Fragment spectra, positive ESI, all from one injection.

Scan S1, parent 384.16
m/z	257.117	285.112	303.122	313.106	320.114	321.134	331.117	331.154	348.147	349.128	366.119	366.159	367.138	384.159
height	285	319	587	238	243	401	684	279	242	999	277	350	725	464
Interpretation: Likely metal adduct ion. (p = 0.69). tR 3.7 min.

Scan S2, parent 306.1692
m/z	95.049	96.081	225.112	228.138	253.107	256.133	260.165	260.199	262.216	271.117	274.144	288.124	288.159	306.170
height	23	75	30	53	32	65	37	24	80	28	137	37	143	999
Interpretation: Small ions: 96.081 C6H10N+, 95.049 C6H7O+. No formula scored well. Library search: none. tR 3.7 min.

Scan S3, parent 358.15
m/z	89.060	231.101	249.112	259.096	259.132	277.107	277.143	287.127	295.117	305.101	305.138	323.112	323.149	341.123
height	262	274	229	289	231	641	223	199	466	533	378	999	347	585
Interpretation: Small ions: 89.060 C4H9O2+. Often a marker: 89.060 (polyethylene glycol unit); isomers are possible. No formula scored well. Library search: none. tR 3.7 min.

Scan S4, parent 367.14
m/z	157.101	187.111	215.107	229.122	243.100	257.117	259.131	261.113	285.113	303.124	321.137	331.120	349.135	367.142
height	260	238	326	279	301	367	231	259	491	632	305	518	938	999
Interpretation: Small ions: 157.101 C12H13+. No formula scored well. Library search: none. tR 3.7 min.

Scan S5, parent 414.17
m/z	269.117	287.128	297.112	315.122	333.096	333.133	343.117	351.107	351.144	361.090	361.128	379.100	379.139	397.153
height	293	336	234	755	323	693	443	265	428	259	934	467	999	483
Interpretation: Likely metal adduct ion. (p = 0.71). tR 3.7 min.

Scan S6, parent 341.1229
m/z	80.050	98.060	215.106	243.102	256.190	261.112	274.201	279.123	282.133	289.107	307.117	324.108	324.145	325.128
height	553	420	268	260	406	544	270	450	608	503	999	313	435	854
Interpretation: Small ions: 98.060 C5H8NO+, 80.050 C5H6N+. No formula scored well. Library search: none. tR 3.7 min.

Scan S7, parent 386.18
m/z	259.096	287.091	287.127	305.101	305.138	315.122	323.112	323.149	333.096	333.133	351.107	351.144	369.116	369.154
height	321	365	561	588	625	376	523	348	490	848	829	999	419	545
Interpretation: No formula scored well. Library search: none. tR 3.8 min.

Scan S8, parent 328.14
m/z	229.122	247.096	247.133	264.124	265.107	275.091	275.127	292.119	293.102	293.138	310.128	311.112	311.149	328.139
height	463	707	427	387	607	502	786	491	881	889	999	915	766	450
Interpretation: No formula scored well. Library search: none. tR 3.8 min.
